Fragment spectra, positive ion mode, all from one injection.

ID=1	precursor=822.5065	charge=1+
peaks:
(187.1328, 5) = C10H19O3+,
(177.1125, 11) = C8H17O4+,
(143.1070, 5) = C8H15O2+,
(133.0861, 43) = C6H13O3+,
(117.0546, 5) = C5H9O3+,
(99.0806, 10) = C6H11O+,
(99.0442, 100) = C5H7O2+,
(89.0599, 58) = C4H9O2+,
(87.0444, 13) = C4H7O2+,
(81.0703, 5) = C6H9+
-> Ion C37H76NO18+, likely [M+NH4]+ of C37H72O18; structure open. Confidence 0.90. Retention 427 s.

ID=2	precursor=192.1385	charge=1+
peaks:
(192.1386, 100) = C12H18NO+ (precursor),
(119.0494, 77) = C8H7O+ loss of C4H11N,
(100.0759, 16) = C5H10NO+ loss of C7H8,
(91.0544, 3)
-> [M+H]+ of C12H17NO; best candidate, uncertain: DEET, CCN(CC)C(=O)c1cccc(C)c1. Likely class: Benzene and substituted derivatives. Confidence 0.69. Retention 442 s.
Ranked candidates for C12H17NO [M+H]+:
  DEET, CCN(CC)C(=O)c1cccc(C)c1 (69%)
  something else (31%)

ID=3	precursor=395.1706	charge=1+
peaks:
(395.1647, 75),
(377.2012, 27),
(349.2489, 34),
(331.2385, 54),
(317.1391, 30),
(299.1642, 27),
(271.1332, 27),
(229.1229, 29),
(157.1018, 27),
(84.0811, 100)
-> Fragments with one fitting formula: 157.1018 C12H13+, 84.0811 C5H10N+. Formula: undetermined. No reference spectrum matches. Retention 418 s.

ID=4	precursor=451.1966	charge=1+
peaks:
(451.1943, 100) = C23H31O9+ (precursor),
(419.2493, 15),
(212.1184, 40),
(173.0964, 16) = C12H13O+,
(145.1015, 13) = C11H13+,
(133.0857, 16) = C6H13O3+,
(131.0859, 15) = C10H11+,
(125.0600, 20) = C7H9O2+,
(121.1016, 13) = C9H13+,
(89.0599, 20) = C4H9O2+
-> Ion formula probably C23H31O9+. Confidence 0.85. Retention 408 s.

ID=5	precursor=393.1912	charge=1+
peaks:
(393.1902, 100) = C21H29O7+ (precursor),
(375.1793, 49),
(343.1544, 36) = C20H23O5+ loss of CH6O2,
(315.1585, 42) = C19H23O4+ loss of C2H6O3,
(301.1428, 26),
(297.1488, 39) = C19H21O3+ loss of C2H8O4,
(283.1322, 28),
(269.1539, 30) = C18H21O2+ loss of C3H8O5,
(173.0964, 27) = C12H13O+,
(109.0651, 28) = C7H9O+
-> Ion C21H29O7+, likely [M+H]+ of C21H28O7; structure open. Confidence 0.75. Retention 455 s.

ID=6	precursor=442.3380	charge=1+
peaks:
(233.1751, 14) = C12H25O4+,
(183.1019, 16) = C10H15O3+,
(175.1332, 38) = C9H19O3+,
(133.0861, 24) = C6H13O3+,
(123.0805, 15) = C8H11O+,
(117.0912, 92) = C6H13O2+,
(117.0548, 14) = C5H9O3+,
(115.0755, 15) = C6H11O2+,
(99.0442, 100) = C5H7O2+,
(89.0599, 45) = C4H9O2+
-> [M+NH4]+ of C21H44O8; a weak lead is PPG (7), CC(O)COC(C)COC(C)COC(C)COC(C)COC(C)COC(C)CO or something close to it. Confidence 0.56. Retention 426 s.
Ranked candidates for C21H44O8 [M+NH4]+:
  PPG (7), CC(O)COC(C)COC(C)COC(C)COC(C)COC(C)COC(C)CO (8%)
  OCCCOCCCOCCCOCCCOCCCOCCCOCCCO (3%)
  something else (89%)

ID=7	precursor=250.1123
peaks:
(250.1140, 66) = C11H16N5S+ (precursor),
(232.0987, 25),
(232.0773, 15) = C11H12N4S+•,
(218.1203, 8),
(218.0827, 6),
(194.0500, 14) = C7H8N5S+ loss of C4H8,
(190.1238, 6),
(182.0498, 100) = C6H8N5S+ loss of C5H8,
(176.1074, 7),
(118.0654, 17) = C8H8N+ loss of C3H8N4S
-> [M+H]+ of C11H15N5S; best candidate, uncertain: N-(3-methylbut-2-enyl)-2-methylsulfanyl-7H-purin-6-amine, CSc1nc(NCC=C(C)C)c2[nH]cnc2n1. A better scan would help confirm this. Confidence 0.56. Retention 430 s.
Ranked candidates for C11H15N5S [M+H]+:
  N-(3-methylbut-2-enyl)-2-methylsulfanyl-7H-purin-6-amine, CSc1nc(NCC=C(C)C)c2[nH]cnc2n1 (56%)
  something else (44%)

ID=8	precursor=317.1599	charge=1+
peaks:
(217.1076, 9) = C10H17O5+ loss of C5H8O2,
(185.0813, 62) = C9H13O4+ loss of C6H12O3,
(183.0657, 36) = C9H11O4+ loss of C6H14O3,
(171.0292, 38) = C7H7O5+ loss of C8H18O2,
(157.0135, 28) = C6H5O5+ loss of C9H20O2,
(143.0342, 64) = C6H7O4+ loss of C9H18O3,
(139.0029, 28),
(129.0184, 100) = C5H5O4+ loss of C10H20O3,
(119.0340, 7) = C4H7O4+ loss of C11H18O3,
(101.0235, 8) = C4H5O3+
-> Ion C15H25O7+, likely [M+H]+ of C15H24O7; structure open. Confidence 0.71. Retention 413 s.

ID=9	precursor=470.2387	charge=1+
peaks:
(435.2094, 100),
(417.1930, 62),
(403.1775, 78),
(389.2015, 54),
(389.1542, 43),
(375.1856, 50),
(357.1702, 76) = C21H25O5+ loss of C2H11NO4,
(329.1754, 46) = C20H25O4+ loss of C3H11NO5,
(329.1388, 53),
(283.1325, 42)
-> Ion formula C23H36NO9+; adduct and structure open. A better scan would help confirm this. Confidence 0.98. Retention 417 s.

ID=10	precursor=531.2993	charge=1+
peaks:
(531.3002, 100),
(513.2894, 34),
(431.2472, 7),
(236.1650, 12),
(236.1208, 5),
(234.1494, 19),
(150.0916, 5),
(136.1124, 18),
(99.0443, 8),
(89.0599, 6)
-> Mass differences fit H2O to 513.2894. Fragments with one fitting formula: 150.0916 C9H12NO+, 136.1124 C9H14N+, 99.0443 C5H7O2+, 89.0599 C4H9O2+. Formula: undetermined. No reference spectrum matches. Retention 440 s.

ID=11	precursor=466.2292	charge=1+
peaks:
(363.1654, 4) = C16H27O9+ loss of C4H9NO2,
(345.1550, 7) = C16H25O8+ loss of C4H11NO3,
(277.1284, 15) = C12H21O7+ loss of C8H15NO4,
(259.1179, 29) = C12H19O6+,
(241.1072, 10) = C12H17O5+,
(191.0917, 18) = C8H15O5+,
(173.0812, 34) = C8H13O4+,
(155.0706, 100) = C8H11O3+,
(105.0548, 11) = C4H9O3+,
(87.0443, 54) = C4H7O2+
-> Likely CC(O)CC(=O)OC(C)CC(=O)OC(C)CC(=O)OC(C)CC(=O)OC(C)CC(=O)O (C20H32O11, [M+NH4]+). Likely class: Carboxylic acids and derivatives. Confidence 0.74. Retention 433 s.
Ranked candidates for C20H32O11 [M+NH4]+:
  CC(O)CC(=O)OC(C)CC(=O)OC(C)CC(=O)OC(C)CC(=O)OC(C)CC(=O)O (74%)
  something else (26%)

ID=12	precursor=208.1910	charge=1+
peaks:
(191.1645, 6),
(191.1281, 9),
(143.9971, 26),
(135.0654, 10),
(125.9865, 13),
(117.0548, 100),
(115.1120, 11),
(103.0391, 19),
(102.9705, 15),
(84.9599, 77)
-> Ion formula probably C10H26NO3+. A better scan would help confirm this. Some main peaks are unassigned, so the spectrum may be mixed. Retention 414 s.

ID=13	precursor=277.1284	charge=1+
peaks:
(259.1321, 7),
(231.1385, 6),
(217.1248, 6),
(185.0812, 55) = C9H13O4+ loss of C3H8O3,
(157.1013, 5),
(143.0342, 78) = C6H7O4+ loss of C6H14O3,
(139.0029, 5),
(129.0184, 100) = C5H5O4+ loss of C7H16O3,
(119.0341, 11) = C4H7O4+ loss of C8H14O3,
(101.0235, 12) = C4H5O3+ loss of C8H16O4
-> [M+H]+ of C12H20O7; a weak lead is CCCCOC(=O)CC(O)(CC(=O)OC)C(=O)OC or something close to it. Likely class: Carboxylic acids and derivatives. Confidence 0.52. Retention 431 s.
Ranked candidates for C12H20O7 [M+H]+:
  CCCCOC(=O)CC(O)(CC(=O)OC)C(=O)OC (27%)
  something else (73%)

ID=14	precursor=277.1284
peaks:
(260.1211, 11),
(203.0914, 4) = C9H15O5+ loss of C3H6O2,
(174.0844, 3),
(157.0498, 100) = C7H9O4+ loss of C5H12O3,
(156.0740, 17),
(155.0705, 9) = C8H11O3+ loss of C4H10O4,
(133.0497, 17) = C5H9O4+ loss of C7H12O3,
(129.0184, 9) = C5H5O4+ loss of C7H16O3,
(105.0184, 7) = C3H5O4+ loss of C9H16O3,
(87.0442, 4) = C4H7O2+ loss of C8H14O5
-> [M+H]+ of C12H20O7; a weak lead is Triethyl citrate, CCOC(=O)CC(O)(CC(=O)OCC)C(=O)OCC or something close to it. This ion alone may not settle the call. Confidence 0.51. Retention 410 s.

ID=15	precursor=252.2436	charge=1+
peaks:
(252.2437, 100) = C15H30N3+ (precursor),
(220.1333, 1),
(207.1860, 4) = C13H23N2+ loss of C2H7N,
(193.1230, 1),
(170.1653, 2) = C9H20N3+ loss of C6H10,
(153.1388, 1) = C9H17N2+ loss of C6H13N,
(125.1075, 19) = C7H13N2+ loss of C8H17N,
(88.0871, 1),
(83.0857, 3) = C6H11+ loss of C9H19N3
-> [M+H]+ of C15H29N3; best candidate, uncertain: 2,3-dicyclohexyl-1,1-dimethylguanidine, CN(C)C(=NC1CCCCC1)NC1CCCCC1. Likely class: Organonitrogen compounds. Confidence 0.51. Retention 451 s.
Ranked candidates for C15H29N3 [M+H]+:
  2,3-dicyclohexyl-1,1-dimethylguanidine, CN(C)C(=NC1CCCCC1)NC1CCCCC1 (51%)
  something else (49%)

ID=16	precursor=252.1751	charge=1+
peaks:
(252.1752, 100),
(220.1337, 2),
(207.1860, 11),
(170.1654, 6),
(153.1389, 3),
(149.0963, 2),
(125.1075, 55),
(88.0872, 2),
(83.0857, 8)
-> Formula: undetermined. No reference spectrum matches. Retention 448 s.

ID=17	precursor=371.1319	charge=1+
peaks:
(371.1315, 100) = C15H24NaO9+ (precursor),
(339.1311, 18),
(336.1885, 6),
(293.1375, 4),
(275.1274, 5),
(271.0790, 36) = C10H16NaO7+ loss of C5H8O2,
(233.1165, 4) = C14H17O3+ loss of CH7NaO6,
(215.1072, 6) = C14H15O2+ loss of CH9NaO7,
(107.0855, 5) = C8H11+,
(101.0600, 11) = C5H9O2+
-> Ion C15H24NaO9+, likely [M+Na]+ of C15H24O9; structure open. A better scan would help confirm this. Confidence 0.91. Retention 416 s.

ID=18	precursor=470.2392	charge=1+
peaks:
(435.2062, 100),
(421.1923, 70),
(417.1908, 65) = C23H29O7+ loss of 2 H2O + NH3,
(403.1771, 87),
(385.1649, 60) = C22H25O6+ loss of CH11NO3,
(375.1821, 78),
(361.1649, 51) = C20H25O6+ loss of C3H11NO3,
(357.1705, 80) = C21H25O5+ loss of C2H11NO4,
(343.1542, 60) = C20H23O5+ loss of C3H13NO4,
(99.0442, 65) = C5H7O2+
-> Ion C23H36NO9+, likely [M+NH4]+ of C23H32O9; structure open. Confidence 0.92. Retention 444 s.

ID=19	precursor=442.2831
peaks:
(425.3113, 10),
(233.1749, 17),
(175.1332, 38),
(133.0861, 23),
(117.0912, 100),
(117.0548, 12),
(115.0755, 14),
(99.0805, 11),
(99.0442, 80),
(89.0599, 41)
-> Fragments with one fitting formula: 133.0861 C6H13O3+, 117.0912 C6H13O2+, 117.0548 C5H9O3+, 115.0755 C6H11O2+, 99.0805 C6H11O+, 99.0442 C5H7O2+, 89.0599 C4H9O2+. Formula: undetermined. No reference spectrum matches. Retention 425 s.

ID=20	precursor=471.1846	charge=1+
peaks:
(471.1845, 100) = C20H32NaO11+ (precursor),
(385.1475, 16) = C16H26NaO9+ loss of C4H6O2,
(367.1371, 19) = C16H24NaO8+ loss of C4H8O3,
(299.1101, 27) = C12H20NaO7+ loss of C8H12O4,
(281.0997, 45) = C12H18NaO6+ loss of C8H14O5,
(213.0737, 19) = C8H14NaO5+,
(195.0631, 27) = C8H12NaO4+,
(127.0368, 2),
(109.0262, 1)
-> Likely CC(O)CC(=O)OC(C)CC(=O)OC(C)CC(=O)OC(C)CC(=O)OC(C)CC(=O)O (C20H32O11, [M+Na]+). Likely class: Carboxylic acids and derivatives. Confidence 0.78. Retention 432 s.
Ranked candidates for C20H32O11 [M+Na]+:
  CC(O)CC(=O)OC(C)CC(=O)OC(C)CC(=O)OC(C)CC(=O)OC(C)CC(=O)O (78%)
  something else (22%)

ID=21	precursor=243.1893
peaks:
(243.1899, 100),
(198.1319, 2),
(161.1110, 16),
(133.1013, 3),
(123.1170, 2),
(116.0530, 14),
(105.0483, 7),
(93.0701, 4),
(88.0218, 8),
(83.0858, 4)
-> Mass differences fit C2H7N to 198.1319. Ranked ion formulas (unconfirmed): C13H27N2S+, score 0.69. The first would be C13H26N2S as [M+H]+. Under C13H27N2S+: fragment formulas: 198.1319 C11H20NS+, 161.1110 C7H17N2S+, 133.1013 C10H13+, 123.1170 C9H15+, 116.0530 C5H10NS+, 105.0483 C3H9N2S+, 93.0701 C7H9+, 88.0218 C3H6NS+, 83.0858 C6H11+. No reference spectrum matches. Retention 441 s.

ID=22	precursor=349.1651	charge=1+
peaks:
(349.1639, 53) = C19H25O6+ (precursor),
(331.1907, 23),
(331.1538, 27) = C19H23O5+ loss of H2O,
(317.1483, 36),
(303.1593, 21) = C18H23O4+ loss of CH2O2,
(285.1233, 100),
(271.1336, 18) = C17H19O3+ loss of C2H6O3,
(257.1282, 50),
(243.1383, 16) = C16H19O2+ loss of C3H6O4,
(243.1127, 25)
-> Ion C19H25O6+, likely [M+H]+ of C19H24O6; structure open. Confidence 0.79. Retention 418 s.

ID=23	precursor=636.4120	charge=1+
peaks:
(636.4128, 100) = C35H58NO9+ (precursor),
(618.4017, 56) = C35H56NO8+ loss of H2O,
(600.3906, 13) = C35H54NO7+ loss of 2 H2O,
(582.3814, 5) = C35H52NO6+ loss of 3 H2O,
(308.2598, 5) = C19H34NO2+,
(163.0764, 2),
(112.1122, 11) = C7H14N+,
(95.0858, 3) = C7H11+,
(95.0495, 2),
(89.0600, 5)
-> Ion formula probably C35H58NO9+. A better scan would help confirm this. Confidence 0.80. Retention 442 s.

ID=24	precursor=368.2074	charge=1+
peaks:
(368.2122, 22),
(351.1812, 25) = C19H27O6+ loss of NH3,
(333.1700, 85) = C19H25O5+ loss of H2O + NH3,
(315.1591, 18) = C19H23O4+ loss of 2 H2O + NH3,
(305.1746, 14) = C18H25O4+ loss of CH5NO2,
(287.1642, 100) = C18H23O3+ loss of CH7NO3,
(273.1490, 12) = C17H21O3+ loss of C2H9NO3,
(262.1082, 12),
(117.0549, 14) = C5H9O3+,
(101.0599, 21) = C5H9O2+
-> Ion C19H30NO6+, likely [M+NH4]+ of C19H26O6; structure open. A better scan would help confirm this. Confidence 0.87. Retention 422 s.

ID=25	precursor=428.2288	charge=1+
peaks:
(393.1944, 100),
(379.1794, 64),
(375.1808, 53) = C21H27O6+ loss of 2 H2O + NH3,
(361.1651, 87) = C20H25O6+ loss of CH9NO2,
(347.1863, 64) = C20H27O5+ loss of CH7NO3,
(343.1547, 52) = C20H23O5+ loss of CH11NO3,
(333.1700, 57) = C19H25O5+ loss of C2H9NO3,
(315.1592, 73) = C19H23O4+ loss of C2H11NO4,
(301.1432, 52) = C18H21O4+ loss of C3H13NO4,
(287.1642, 44) = C18H23O3+ loss of C3H11NO5
-> Ion C21H34NO8+, likely [M+NH4]+ of C21H30O8; structure open. Confidence 0.93. Retention 435 s.

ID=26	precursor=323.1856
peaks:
(323.1853, 100) = C18H27O5+ (precursor),
(305.1749, 74) = C18H25O4+ loss of H2O,
(259.0856, 77),
(245.1540, 65) = C16H21O2+ loss of C2H6O3,
(217.1230, 64) = C14H17O2+ loss of C4H10O3,
(116.0788, 69),
(115.0756, 100) = C6H11O2+,
(101.0599, 73) = C5H9O2+,
(87.0443, 58) = C4H7O2+,
(83.0494, 66) = C5H7O+
-> Ion C18H27O5+, likely [M+H]+ of C18H26O5; structure open. Confidence 0.83. Retention 423 s.

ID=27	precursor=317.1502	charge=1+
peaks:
(285.1235, 87) = C16H17N2O3+ loss of CH4O,
(257.1290, 100) = C15H17N2O2+ loss of C2H4O2,
(243.1134, 12) = C14H15N2O2+ loss of C3H6O2,
(229.1350, 15),
(212.1077, 6) = C14H14NO+ loss of C3H7NO3,
(185.0815, 8) = C9H13O4+ loss of C8H8N2,
(171.0292, 9),
(143.0342, 7) = C6H7O4+ loss of C11H14N2,
(139.0030, 5),
(129.0184, 13) = C5H5O4+ loss of C12H16N2
-> Ion C17H21N2O4+, likely [M+H]+ of C17H20N2O4; structure open. Confidence 0.90. Retention 421 s.

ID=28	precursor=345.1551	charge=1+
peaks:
(327.1591, 8),
(299.1644, 6),
(285.1500, 5),
(217.0344, 6) = C8H9O7+ loss of C8H16O,
(185.0811, 33) = C9H13O4+ loss of C7H12O4,
(183.0657, 22) = C9H11O4+ loss of C7H14O4,
(157.1013, 5) = C12H13+ loss of C4H12O8,
(157.0135, 32) = C6H5O5+ loss of C10H20O3,
(139.0029, 14),
(129.0184, 100) = C5H5O4+
-> Ion formula probably C16H25O8+. Confidence 0.84. Retention 426 s.

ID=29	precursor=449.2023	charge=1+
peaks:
(431.2094, 23),
(173.0811, 32) = C8H13O4+,
(155.0706, 100) = C8H11O3+,
(119.0857, 23) = C9H11+,
(109.0651, 29) = C7H9O+,
(105.0702, 27) = C8H9+,
(99.0440, 28) = C5H7O2+,
(93.0698, 22) = C7H9+,
(87.0443, 72) = C4H7O2+,
(81.0703, 24) = C6H9+
-> [M+H]+ of C20H32O11; a weak lead is CC(O)CC(=O)OC(C)CC(=O)OC(C)CC(=O)OC(C)CC(=O)OC(C)CC(=O)O or something close to it. Likely class: Carboxylic acids and derivatives. Confidence 0.50. Retention 434 s.
Ranked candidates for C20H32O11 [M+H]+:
  CC(O)CC(=O)OC(C)CC(=O)OC(C)CC(=O)OC(C)CC(=O)OC(C)CC(=O)O (29%)
  something else (71%)

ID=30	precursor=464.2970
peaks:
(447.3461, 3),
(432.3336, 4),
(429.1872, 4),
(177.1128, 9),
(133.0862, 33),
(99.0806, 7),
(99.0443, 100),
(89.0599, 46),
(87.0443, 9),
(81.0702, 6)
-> Fragments with one fitting formula: 133.0862 C6H13O3+, 99.0806 C6H11O+, 99.0443 C5H7O2+, 89.0599 C4H9O2+, 87.0443 C4H7O2+, 81.0702 C6H9+. Ranked ion formulas (unconfirmed): C21H42N3O8+, score 0.16. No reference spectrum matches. Retention 432 s.

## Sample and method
Study organism: Coral reef
Study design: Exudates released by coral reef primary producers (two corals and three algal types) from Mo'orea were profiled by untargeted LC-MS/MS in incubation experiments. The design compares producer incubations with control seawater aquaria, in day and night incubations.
Run details: material: seawater exudate (dissolved organic matter); setting: coral reef, Mo'orea (mesocosm incubation)
Data set: IIN - Coral Reef Metabolites Moorea
Repository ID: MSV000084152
